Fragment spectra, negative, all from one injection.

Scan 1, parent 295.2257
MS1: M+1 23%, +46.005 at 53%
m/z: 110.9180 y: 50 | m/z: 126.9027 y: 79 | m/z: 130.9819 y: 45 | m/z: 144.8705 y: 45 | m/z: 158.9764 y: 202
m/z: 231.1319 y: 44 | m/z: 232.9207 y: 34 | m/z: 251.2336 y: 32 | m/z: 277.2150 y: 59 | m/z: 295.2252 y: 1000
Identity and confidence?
Best ion formula, uncertain: C18H31O3-. A better scan would help confirm this. Observed at 1050 s. Collision energy 25.

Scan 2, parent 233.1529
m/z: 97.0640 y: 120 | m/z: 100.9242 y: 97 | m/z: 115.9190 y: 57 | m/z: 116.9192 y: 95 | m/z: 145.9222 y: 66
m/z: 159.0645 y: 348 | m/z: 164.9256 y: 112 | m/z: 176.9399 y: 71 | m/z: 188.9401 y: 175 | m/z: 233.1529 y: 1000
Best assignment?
Likely inorganic or metal-containing ion. A better scan would help confirm this. (p = 0.78) The spectrum may be mixed. Observed at 1050 s. Collision energy 25.

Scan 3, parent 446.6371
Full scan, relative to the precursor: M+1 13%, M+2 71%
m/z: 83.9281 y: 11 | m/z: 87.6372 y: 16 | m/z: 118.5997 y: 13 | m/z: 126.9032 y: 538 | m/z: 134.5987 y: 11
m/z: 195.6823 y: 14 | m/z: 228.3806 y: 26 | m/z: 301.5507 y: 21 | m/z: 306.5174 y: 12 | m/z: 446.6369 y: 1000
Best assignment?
Likely inorganic or metal-containing ion. A better scan would help confirm this. (p = 0.78). Observed at 1051 s. Collision energy 25.

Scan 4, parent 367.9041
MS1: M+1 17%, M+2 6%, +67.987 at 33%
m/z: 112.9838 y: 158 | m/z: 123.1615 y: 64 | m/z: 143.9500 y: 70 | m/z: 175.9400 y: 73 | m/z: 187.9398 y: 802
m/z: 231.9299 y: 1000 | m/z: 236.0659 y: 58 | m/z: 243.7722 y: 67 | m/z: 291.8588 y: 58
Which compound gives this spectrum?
Likely inorganic or metal-containing ion. (p = 0.80). Observed at 1051 s. Collision energy 25.

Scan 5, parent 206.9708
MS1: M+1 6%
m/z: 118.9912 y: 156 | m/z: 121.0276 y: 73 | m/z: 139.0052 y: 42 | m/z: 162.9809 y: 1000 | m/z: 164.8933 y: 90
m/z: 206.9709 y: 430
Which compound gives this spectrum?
Likely inorganic or metal-containing ion. A better scan would help confirm this. (p = 0.78). Observed at 1053 s. Collision energy 25.

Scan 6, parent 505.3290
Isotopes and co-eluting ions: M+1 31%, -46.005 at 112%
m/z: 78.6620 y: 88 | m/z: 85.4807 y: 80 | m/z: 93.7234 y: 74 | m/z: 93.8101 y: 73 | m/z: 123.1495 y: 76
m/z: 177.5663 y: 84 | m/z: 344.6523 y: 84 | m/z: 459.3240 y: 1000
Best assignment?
Best ion formula, uncertain: C33H45O4-. (p = 0.81). Observed at 1053 s. Collision energy 25.
Annotated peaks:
459.3240 C32H43O2- (loss of CH2O2)

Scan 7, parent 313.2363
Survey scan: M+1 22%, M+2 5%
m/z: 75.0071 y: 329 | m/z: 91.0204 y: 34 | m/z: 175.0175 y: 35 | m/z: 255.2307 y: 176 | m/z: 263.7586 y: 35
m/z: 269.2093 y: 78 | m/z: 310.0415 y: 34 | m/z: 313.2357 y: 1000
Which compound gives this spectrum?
Ion C18H33O4-, likely [M-H]- of C18H34O4; structure open. Observed at 1054 s. Collision energy 25.

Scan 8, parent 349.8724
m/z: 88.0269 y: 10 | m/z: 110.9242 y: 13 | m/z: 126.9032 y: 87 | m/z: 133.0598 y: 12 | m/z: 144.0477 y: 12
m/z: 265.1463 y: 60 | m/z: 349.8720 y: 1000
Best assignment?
Likely inorganic or metal-containing ion. A better scan would help confirm this. (p = 0.78). Observed at 1057 s. Collision energy 25.

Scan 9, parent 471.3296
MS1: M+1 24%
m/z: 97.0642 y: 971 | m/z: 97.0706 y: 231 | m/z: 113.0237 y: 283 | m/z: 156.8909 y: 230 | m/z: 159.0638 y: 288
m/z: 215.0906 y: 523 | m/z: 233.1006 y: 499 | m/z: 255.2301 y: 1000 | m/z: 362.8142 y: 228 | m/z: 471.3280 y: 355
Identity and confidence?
Best ion formula, uncertain: C26H47O7-. A better scan would help confirm this. (p = 0.80). Observed at 1057 s. Collision energy 25.
Annotated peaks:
97.0642 C6H9O-
113.0237 C5H5O3-
215.0906 C10H15O5-
233.1006 C10H17O6-
255.2301 C16H31O2-
471.3280 precursor

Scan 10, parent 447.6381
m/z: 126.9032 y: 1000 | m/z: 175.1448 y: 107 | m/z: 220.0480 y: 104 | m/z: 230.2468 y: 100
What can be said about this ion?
Likely inorganic or metal-containing ion. A better scan would help confirm this. (p = 0.78). Observed at 1059 s. Collision energy 25.

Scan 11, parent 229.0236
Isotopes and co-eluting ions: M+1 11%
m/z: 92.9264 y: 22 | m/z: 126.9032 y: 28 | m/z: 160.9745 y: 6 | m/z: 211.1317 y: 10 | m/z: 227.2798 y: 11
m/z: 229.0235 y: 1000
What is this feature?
Likely inorganic or metal-containing ion. (p = 0.80). Observed at 1060 s. Collision energy 25.

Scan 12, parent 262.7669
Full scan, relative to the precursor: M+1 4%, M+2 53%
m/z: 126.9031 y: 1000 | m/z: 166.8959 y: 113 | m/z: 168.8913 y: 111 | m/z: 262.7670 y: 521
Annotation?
Likely inorganic or metal-containing ion. (p = 0.80). Observed at 1061 s. Collision energy 25.

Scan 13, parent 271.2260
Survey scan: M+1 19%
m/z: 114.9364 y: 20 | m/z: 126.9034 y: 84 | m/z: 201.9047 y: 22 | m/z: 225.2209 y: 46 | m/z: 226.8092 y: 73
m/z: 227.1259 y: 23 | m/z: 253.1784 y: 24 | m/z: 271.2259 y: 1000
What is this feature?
Ion formula C16H31O3-; adduct and structure open. A better scan would help confirm this. Observed at 1061 s. Collision energy 25.

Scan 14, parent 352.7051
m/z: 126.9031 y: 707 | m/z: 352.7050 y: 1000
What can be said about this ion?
Likely inorganic or metal-containing ion. A better scan would help confirm this. (p = 0.78). Observed at 1062 s. Collision energy 25.

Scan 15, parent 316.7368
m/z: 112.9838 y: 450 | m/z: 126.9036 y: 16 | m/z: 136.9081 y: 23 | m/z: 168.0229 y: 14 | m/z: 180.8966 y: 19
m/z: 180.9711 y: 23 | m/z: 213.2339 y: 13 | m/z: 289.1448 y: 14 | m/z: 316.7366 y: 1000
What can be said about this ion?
Likely inorganic or metal-containing ion. (p = 0.80) The spectrum may be mixed. Observed at 1062 s. Collision energy 25.

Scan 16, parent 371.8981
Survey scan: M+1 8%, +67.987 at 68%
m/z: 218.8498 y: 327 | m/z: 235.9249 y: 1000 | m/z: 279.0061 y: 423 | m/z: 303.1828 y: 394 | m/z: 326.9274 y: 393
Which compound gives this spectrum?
Likely inorganic or metal-containing ion. (p = 0.65). Observed at 1063 s. Collision energy 25.

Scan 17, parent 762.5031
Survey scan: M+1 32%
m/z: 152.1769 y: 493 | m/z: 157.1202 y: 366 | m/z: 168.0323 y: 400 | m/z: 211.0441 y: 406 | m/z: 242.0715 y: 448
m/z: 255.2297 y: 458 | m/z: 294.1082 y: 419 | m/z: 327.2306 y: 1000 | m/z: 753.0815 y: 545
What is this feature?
Probably PE 38:6, C43H74NO8P, as [M-H]-. Observed at 1067 s. Collision energy 25.

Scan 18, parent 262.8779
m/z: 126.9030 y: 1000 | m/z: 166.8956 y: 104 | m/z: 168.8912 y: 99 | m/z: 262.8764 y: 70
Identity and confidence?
Likely inorganic or metal-containing ion. (p = 0.80) The spectrum may be mixed. Observed at 1068 s. Collision energy 25.

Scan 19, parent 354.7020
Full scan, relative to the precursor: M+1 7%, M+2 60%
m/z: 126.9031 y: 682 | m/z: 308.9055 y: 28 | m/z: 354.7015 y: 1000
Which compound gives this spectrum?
Likely inorganic or metal-containing ion. (p = 0.80). Observed at 1068 s. Collision energy 25.

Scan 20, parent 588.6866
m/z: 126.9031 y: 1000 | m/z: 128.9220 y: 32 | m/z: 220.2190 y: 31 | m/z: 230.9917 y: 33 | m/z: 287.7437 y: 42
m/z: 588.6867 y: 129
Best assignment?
Likely inorganic or metal-containing ion. (p = 0.65). Observed at 1069 s. Collision energy 25.

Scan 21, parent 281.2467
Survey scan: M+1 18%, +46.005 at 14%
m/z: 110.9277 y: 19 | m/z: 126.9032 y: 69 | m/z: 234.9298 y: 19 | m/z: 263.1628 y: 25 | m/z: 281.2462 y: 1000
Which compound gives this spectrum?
Best ion formula, uncertain: C18H33O2-. A better scan would help confirm this. Observed at 1070 s. Collision energy 25.

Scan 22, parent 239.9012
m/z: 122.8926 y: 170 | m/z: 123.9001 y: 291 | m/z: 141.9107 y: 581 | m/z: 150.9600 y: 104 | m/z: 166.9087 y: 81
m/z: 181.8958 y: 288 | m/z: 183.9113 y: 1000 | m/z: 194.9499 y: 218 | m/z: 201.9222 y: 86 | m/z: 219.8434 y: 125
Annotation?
Likely inorganic or metal-containing ion. (p = 0.80) The spectrum may be mixed. Observed at 1071 s. Collision energy 25.

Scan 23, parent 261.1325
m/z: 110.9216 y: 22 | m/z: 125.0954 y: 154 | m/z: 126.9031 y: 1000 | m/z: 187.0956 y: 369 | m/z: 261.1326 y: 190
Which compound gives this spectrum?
Best ion formula, uncertain: C12H21O6-. A better scan would help confirm this. The spectrum may be mixed. Observed at 1072 s. Collision energy 25.

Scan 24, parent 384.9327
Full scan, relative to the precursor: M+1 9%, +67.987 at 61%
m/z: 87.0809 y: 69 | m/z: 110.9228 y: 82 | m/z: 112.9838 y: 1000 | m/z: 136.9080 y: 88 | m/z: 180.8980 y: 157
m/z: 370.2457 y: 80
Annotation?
Likely inorganic or metal-containing ion. (p = 0.80). Observed at 1072 s. Collision energy 25.

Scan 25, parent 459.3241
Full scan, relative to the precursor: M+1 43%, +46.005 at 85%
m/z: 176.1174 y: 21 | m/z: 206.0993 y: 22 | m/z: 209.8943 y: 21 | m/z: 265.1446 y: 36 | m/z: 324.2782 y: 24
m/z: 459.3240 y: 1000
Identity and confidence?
Best ion formula, uncertain: C32H43O2-. Another ion of the same compound would help confirm this. Observed at 1074 s. Collision energy 25.

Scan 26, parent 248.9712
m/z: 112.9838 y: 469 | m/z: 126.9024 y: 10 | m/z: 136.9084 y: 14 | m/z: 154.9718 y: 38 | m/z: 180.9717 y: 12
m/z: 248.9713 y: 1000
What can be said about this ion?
Likely inorganic or metal-containing ion. (p = 0.80) The spectrum may be mixed. Observed at 1074 s. Collision energy 25.

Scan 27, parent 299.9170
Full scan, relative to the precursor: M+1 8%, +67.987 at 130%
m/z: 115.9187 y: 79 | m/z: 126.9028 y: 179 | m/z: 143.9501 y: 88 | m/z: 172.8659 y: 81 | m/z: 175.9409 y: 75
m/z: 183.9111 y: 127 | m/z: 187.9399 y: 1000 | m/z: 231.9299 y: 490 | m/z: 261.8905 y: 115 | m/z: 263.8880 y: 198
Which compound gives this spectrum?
Likely inorganic or metal-containing ion. (p = 0.80). Observed at 1077 s. Collision energy 25.

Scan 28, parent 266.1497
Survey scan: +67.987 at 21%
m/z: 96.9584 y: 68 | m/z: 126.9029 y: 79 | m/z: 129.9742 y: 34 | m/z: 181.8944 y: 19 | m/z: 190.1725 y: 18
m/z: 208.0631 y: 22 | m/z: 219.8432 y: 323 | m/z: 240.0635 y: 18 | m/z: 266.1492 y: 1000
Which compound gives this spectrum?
Best ion formula, uncertain: C12H25O4S-. The selected precursor is its M+1 isotope peak. Observed at 1077 s. Collision energy 25.

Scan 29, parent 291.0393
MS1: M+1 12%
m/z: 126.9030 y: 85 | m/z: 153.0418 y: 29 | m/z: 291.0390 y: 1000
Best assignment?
Likely inorganic or metal-containing ion. A better scan would help confirm this. (p = 0.78). Observed at 1078 s. Collision energy 25.

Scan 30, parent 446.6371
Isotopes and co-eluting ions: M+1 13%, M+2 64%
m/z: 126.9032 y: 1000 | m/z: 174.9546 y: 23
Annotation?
Likely inorganic or metal-containing ion. (p = 0.65). Observed at 1078 s. Collision energy 25.

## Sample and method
Mass spectrometer: Thermo Q Exactive Plus Orbitrap
Preparation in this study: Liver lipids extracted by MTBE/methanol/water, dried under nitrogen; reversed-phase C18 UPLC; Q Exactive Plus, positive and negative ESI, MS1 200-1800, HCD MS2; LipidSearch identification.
Method: negative mode, reversed phase C18
Run type: pooled QC
This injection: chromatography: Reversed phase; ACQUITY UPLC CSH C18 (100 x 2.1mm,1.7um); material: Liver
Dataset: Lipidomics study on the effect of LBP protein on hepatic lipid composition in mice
